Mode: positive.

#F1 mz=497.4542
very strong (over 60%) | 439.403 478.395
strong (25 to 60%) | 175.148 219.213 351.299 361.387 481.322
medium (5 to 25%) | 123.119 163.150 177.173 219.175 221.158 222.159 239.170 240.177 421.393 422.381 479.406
Formula: undetermined. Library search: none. Retention 18.1 min.

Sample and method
Source: Euphorbia amygdaloides
Instrument: Maxis II q-TOF
Preparation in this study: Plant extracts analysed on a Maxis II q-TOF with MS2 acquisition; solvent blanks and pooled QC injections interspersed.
Material: stem
Title: Various plant parts
Repository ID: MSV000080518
